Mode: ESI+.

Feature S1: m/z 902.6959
Peak: 184.073, Intensity: 0.111 C5H15NO4P+; Peak: 815.696, Intensity: 0.103; Peak: 902.695, Intensity: 1.000 C54H97NO7P+ precursor
Call: A weak lead: PC O-46:7, C54H96NO7P, [M+H]+. (p = 0.59). tR 8.6 min.

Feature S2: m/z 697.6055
Peak: 59.064, Intensity: 0.174; Peak: 293.211, Intensity: 0.019 C18H29O3+; Peak: 294.215, Intensity: 0.012; Peak: 311.221, Intensity: 0.020 C18H31O4+; Peak: 312.225, Intensity: 0.011; Peak: 369.350, Intensity: 0.106 C27H45+; Peak: 370.354, Intensity: 0.150; Peak: 582.544, Intensity: 0.010 C36H72NO4+; Peak: 638.159, Intensity: 0.006; Peak: 680.569, Intensity: 0.040; Peak: 697.607, Intensity: 1.000 C41H81N2O6+ precursor
Call: Composition C41H81N2O6+; not identified further. Another ion of the same compound would help confirm this. (p = 0.90). tR 8.7 min.

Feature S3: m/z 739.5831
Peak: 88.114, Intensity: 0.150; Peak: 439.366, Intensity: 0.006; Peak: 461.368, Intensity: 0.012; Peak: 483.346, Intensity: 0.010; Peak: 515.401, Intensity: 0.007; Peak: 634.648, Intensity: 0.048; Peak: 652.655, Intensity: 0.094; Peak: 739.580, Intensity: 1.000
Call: Tentative composition C45H80NaO6+. Another ion of the same compound would help confirm this. tR 9.0 min.

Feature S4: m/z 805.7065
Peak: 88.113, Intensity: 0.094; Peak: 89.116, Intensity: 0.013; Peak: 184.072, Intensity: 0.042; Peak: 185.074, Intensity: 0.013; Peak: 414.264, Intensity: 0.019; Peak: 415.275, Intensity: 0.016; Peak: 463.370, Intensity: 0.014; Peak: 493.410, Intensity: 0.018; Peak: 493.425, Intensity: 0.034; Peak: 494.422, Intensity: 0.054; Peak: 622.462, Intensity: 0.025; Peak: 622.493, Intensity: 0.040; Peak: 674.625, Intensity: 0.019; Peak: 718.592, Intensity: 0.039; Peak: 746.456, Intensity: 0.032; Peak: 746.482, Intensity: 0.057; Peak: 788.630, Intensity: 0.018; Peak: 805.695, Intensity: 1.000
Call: By mass alone: 88.113 C5H14N+. Formula: undetermined. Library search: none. tR 9.0 min.

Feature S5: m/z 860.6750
Peak: 184.073, Intensity: 0.272 C9H12O4+•; Peak: 385.257, Intensity: 0.192 C21H37O6+; Peak: 397.390, Intensity: 0.171; Peak: 515.407, Intensity: 0.477 C33H55O4+; Peak: 539.413, Intensity: 0.313 C38H53NO+•; Peak: 561.449, Intensity: 0.697 C35H61O5+; Peak: 601.518, Intensity: 1.000 C39H69O4+; Peak: 603.526, Intensity: 0.237; Peak: 605.390, Intensity: 0.211; Peak: 680.627, Intensity: 0.256 C50H80+•; Peak: 696.573, Intensity: 0.243 C48H74NO2+; Peak: 696.602, Intensity: 0.162 C46H80O4+•; Peak: 756.547, Intensity: 0.438; Peak: 759.564, Intensity: 0.164; Peak: 773.610, Intensity: 0.204; Peak: 787.604, Intensity: 0.413; Peak: 843.683, Intensity: 0.214; Peak: 843.708, Intensity: 0.241
Call: Tentative composition C55H90NO6+. (p = 0.78). tR 9.2 min.

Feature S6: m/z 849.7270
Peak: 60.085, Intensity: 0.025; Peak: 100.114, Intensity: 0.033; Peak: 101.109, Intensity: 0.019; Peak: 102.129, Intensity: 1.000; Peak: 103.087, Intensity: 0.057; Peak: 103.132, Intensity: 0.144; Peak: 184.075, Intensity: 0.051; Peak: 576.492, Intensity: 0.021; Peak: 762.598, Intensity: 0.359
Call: By mass alone: 103.087 C4H11N2O+, 102.129 C6H16N+. Formula: undetermined. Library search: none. tR 9.5 min.

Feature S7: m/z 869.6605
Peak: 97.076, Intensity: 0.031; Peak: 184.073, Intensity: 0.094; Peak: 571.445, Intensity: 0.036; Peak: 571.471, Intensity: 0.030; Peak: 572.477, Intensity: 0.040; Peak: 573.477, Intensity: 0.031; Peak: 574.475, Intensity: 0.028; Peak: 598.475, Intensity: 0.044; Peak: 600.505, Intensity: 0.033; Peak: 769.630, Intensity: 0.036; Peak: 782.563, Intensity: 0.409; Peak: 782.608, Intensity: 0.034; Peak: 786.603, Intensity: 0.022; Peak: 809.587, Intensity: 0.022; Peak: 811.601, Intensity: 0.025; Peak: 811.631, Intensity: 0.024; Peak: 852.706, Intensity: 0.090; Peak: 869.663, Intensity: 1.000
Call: Composition C55H90NaO6+; not identified further. Another ion of the same compound would help confirm this. tR 9.5 min.

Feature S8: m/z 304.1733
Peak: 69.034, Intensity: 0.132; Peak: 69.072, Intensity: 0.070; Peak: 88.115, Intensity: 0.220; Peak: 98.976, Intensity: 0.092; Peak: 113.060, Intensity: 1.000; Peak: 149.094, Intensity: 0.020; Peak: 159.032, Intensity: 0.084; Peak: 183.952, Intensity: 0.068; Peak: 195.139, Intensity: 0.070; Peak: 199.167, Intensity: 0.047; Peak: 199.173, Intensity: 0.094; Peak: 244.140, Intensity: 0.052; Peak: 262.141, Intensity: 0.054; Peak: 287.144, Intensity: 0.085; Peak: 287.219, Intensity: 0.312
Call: By mass alone: 69.034 C4H5O+. Formula: undetermined. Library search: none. tR 9.6 min.

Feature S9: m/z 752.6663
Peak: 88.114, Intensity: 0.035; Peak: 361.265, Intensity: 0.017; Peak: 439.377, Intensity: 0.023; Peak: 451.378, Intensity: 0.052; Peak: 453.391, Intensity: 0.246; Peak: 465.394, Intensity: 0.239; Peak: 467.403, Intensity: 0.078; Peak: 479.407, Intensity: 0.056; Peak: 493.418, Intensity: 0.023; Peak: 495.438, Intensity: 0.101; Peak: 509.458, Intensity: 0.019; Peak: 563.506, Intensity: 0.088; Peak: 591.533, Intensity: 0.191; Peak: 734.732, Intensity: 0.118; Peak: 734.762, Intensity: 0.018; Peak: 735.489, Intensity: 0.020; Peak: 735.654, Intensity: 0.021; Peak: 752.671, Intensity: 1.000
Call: Formula candidates: C46H91NO4P+ (77% of fragment height). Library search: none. tR 9.7 min.

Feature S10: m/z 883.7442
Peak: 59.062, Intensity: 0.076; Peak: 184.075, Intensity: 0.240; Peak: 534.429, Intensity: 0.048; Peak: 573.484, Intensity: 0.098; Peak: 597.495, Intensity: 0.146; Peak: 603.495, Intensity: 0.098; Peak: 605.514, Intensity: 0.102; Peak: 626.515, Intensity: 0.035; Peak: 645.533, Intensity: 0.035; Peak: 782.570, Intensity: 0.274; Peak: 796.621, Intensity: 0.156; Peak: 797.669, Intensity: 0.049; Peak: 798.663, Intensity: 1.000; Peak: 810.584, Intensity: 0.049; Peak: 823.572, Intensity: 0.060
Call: Tentative composition C55H99N2O6+. Another ion of the same compound would help confirm this. tR 9.8 min.

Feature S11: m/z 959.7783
Peak: 59.064, Intensity: 0.035; Peak: 185.132, Intensity: 0.008 C14H17+; Peak: 185.163, Intensity: 0.008; Peak: 597.490, Intensity: 0.020; Peak: 599.492, Intensity: 0.014 C41H63N2O+; Peak: 637.469, Intensity: 0.008; Peak: 797.642, Intensity: 0.014; Peak: 797.671, Intensity: 0.024 C50H89N2O5+; Peak: 798.651, Intensity: 0.023; Peak: 852.535, Intensity: 0.016; Peak: 872.696, Intensity: 0.040 C56H92N2O5+•; Peak: 874.695, Intensity: 0.049 C56H92NO6+ (C5H11N lost); Peak: 882.563, Intensity: 0.007; Peak: 899.706, Intensity: 0.166; Peak: 901.710, Intensity: 0.130 C58H95NO6+•; Peak: 923.703, Intensity: 0.025; Peak: 942.749, Intensity: 0.007 C61H100NO6+ (NH3 lost); Peak: 959.777, Intensity: 1.000 C61H103N2O6+ precursor
Call: Composition C61H103N2O6+; not identified further. Another ion of the same compound would help confirm this. (p = 0.95). tR 9.8 min.

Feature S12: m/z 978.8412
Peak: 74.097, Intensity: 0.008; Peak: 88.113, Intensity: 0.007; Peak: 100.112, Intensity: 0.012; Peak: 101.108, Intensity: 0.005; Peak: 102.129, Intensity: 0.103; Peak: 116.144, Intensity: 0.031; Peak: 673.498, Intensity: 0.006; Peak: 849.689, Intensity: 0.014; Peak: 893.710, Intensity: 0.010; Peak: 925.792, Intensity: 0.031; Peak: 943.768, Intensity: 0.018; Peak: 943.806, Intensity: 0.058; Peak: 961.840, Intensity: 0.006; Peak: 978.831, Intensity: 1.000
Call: Tentative composition C63H112NO6+. A better scan would help confirm this. tR 9.9 min.

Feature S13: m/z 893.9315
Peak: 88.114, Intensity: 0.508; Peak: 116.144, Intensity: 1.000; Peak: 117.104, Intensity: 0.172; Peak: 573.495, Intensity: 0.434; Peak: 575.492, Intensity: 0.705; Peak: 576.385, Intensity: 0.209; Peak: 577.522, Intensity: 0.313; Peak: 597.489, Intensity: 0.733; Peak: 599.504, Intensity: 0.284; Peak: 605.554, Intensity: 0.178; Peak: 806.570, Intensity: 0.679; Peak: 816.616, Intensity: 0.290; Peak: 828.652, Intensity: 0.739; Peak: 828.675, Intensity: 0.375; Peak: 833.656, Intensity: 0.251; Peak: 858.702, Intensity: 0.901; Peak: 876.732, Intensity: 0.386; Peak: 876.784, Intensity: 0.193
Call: By mass alone: 116.144 C7H18N+. Formula: undetermined. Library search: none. tR 10.0 min.

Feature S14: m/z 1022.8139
Peak: 88.113, Intensity: 0.028; Peak: 116.144, Intensity: 0.283; Peak: 117.148, Intensity: 0.042; Peak: 168.112, Intensity: 0.026; Peak: 429.368, Intensity: 0.040; Peak: 575.499, Intensity: 0.018; Peak: 599.509, Intensity: 0.018; Peak: 601.534, Intensity: 0.015 C43H69O+; Peak: 649.514, Intensity: 0.043; Peak: 677.544, Intensity: 0.082; Peak: 872.769, Intensity: 0.098; Peak: 877.711, Intensity: 0.107 C60H93O4+; Peak: 877.734, Intensity: 0.029 C60H95NO3+•; Peak: 877.748, Intensity: 0.025; Peak: 917.831, Intensity: 0.021; Peak: 927.793, Intensity: 0.021 C66H103O2+ (CH5NO4 lost); Peak: 1005.835, Intensity: 0.015; Peak: 1022.821, Intensity: 1.000 C67H108NO6+ precursor
Call: Tentative composition C67H108NO6+. Likely class: Glycerolipids. (p = 0.76). tR 10.1 min.

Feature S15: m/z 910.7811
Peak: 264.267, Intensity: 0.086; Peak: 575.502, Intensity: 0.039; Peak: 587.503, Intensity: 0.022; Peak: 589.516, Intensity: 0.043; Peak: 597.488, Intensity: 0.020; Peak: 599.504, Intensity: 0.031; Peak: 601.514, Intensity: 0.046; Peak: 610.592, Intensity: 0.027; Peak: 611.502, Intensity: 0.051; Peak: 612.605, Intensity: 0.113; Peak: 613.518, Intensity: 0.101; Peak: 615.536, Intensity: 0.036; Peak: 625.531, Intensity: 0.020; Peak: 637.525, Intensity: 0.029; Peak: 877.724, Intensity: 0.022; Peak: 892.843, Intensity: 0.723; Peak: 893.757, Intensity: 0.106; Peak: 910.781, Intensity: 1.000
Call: Composition C58H104NO6+; not identified further. tR 10.2 min.

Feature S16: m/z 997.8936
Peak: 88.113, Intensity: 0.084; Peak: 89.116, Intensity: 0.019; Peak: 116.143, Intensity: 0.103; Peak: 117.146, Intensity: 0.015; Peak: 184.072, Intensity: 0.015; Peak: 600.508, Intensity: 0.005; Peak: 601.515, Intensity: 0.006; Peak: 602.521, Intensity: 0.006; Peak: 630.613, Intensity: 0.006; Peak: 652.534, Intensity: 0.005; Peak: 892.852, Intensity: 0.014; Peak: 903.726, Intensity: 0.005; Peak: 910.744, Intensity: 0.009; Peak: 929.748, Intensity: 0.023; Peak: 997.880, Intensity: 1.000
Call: By mass alone: 116.143 C7H18N+, 88.113 C5H14N+. Formula: undetermined. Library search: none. tR 10.3 min.

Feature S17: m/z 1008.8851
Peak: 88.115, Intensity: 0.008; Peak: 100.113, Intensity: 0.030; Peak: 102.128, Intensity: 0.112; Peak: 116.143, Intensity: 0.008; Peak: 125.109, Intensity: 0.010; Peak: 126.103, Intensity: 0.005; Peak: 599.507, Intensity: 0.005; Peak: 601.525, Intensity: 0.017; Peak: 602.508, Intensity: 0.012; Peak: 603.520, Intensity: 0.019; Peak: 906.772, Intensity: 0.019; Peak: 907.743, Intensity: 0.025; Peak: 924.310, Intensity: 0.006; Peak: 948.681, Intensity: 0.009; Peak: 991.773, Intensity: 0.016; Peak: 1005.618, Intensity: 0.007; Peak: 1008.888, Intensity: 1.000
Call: By mass alone: 116.143 C7H18N+, 102.128 C6H16N+, 100.113 C6H14N+. Formula: undetermined. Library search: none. tR 10.4 min.

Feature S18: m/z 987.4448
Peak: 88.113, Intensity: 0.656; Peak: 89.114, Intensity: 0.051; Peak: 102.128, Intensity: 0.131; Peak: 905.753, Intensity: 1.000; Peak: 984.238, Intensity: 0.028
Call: By mass alone: 102.128 C6H16N+, 88.113 C5H14N+. Formula: undetermined. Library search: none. tR 10.4 min.

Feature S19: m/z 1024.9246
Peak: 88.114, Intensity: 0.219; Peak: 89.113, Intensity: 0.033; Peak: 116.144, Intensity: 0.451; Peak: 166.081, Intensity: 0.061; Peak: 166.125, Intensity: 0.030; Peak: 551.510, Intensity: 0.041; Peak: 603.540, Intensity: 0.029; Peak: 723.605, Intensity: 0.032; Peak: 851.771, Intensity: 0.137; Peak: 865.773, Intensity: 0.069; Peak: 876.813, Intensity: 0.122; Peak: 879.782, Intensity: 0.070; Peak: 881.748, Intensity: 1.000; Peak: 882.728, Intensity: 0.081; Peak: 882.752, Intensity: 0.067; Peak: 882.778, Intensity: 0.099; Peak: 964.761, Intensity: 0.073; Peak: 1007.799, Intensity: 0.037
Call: Tentative composition C66H122NO6+. tR 10.5 min.

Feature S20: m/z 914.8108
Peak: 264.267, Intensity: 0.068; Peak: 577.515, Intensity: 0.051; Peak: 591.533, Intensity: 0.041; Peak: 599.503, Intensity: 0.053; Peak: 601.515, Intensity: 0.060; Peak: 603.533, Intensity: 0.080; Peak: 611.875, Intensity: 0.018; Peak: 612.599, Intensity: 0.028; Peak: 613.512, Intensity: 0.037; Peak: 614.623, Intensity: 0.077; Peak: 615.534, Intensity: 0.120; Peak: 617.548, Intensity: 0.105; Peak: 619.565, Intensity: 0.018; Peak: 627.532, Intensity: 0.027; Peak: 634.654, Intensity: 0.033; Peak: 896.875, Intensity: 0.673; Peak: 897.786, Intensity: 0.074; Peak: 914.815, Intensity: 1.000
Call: Composition C58H108NO6+; not identified further. tR 10.6 min.

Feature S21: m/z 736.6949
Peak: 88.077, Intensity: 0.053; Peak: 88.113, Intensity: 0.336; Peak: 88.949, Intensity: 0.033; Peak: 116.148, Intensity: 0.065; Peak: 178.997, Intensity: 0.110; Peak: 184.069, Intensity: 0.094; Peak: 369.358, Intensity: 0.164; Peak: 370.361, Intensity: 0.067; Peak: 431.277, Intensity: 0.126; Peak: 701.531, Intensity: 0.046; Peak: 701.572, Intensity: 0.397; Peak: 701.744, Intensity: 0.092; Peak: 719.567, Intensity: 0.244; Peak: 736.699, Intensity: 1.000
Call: Tentative composition C50H90NO2+. tR 10.7 min.

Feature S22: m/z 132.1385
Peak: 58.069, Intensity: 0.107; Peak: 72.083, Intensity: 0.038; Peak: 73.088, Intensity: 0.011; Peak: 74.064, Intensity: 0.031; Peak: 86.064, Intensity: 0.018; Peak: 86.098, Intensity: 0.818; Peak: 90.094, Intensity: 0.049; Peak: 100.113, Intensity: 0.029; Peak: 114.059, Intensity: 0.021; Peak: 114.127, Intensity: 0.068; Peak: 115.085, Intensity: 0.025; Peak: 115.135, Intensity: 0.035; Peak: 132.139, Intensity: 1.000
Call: Tentative composition C7H18NO+. This spectrum alone may not be enough to confirm it. tR 11.0 min.

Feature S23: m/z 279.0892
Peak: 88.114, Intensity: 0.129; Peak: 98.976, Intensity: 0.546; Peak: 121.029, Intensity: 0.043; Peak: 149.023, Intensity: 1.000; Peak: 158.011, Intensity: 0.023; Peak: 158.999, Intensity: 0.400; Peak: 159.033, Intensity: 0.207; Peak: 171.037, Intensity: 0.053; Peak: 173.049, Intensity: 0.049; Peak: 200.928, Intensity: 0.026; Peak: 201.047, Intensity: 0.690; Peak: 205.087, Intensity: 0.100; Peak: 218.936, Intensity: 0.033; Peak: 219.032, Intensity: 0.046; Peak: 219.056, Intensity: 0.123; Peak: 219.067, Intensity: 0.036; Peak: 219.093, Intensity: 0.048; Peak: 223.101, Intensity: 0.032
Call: Likely metal adduct ion. (p = 0.56). tR 11.0 min.

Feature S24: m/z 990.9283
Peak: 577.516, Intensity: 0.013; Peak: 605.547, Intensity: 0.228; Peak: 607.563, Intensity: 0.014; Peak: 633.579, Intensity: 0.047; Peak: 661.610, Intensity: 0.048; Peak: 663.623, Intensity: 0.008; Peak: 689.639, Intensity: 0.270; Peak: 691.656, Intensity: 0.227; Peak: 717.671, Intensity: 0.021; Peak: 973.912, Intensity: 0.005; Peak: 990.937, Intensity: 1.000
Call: Tentative composition C63H122NO6+. The selected precursor is its M+2 isotope peak. (p = 0.76). tR 11.7 min.

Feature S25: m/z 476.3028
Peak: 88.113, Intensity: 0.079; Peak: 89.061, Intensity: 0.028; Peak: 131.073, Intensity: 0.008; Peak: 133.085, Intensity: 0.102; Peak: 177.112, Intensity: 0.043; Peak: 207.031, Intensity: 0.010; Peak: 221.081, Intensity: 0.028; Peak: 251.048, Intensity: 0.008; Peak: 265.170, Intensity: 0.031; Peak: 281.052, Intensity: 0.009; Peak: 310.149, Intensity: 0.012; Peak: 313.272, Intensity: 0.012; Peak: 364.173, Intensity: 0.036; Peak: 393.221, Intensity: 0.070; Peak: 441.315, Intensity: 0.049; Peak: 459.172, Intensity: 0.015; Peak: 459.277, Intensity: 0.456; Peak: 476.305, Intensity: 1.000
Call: Precursor loses NH3 to 459.277. By mass alone: 89.061 C4H9O2+, 88.113 C5H14N+. Formula: undetermined. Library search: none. tR 11.9 min.

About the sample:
Source: Homo sapiens
This injection: material: postmortem serum; method: positive mode; clinical group: Sudden Infant Death Syndrome
Project: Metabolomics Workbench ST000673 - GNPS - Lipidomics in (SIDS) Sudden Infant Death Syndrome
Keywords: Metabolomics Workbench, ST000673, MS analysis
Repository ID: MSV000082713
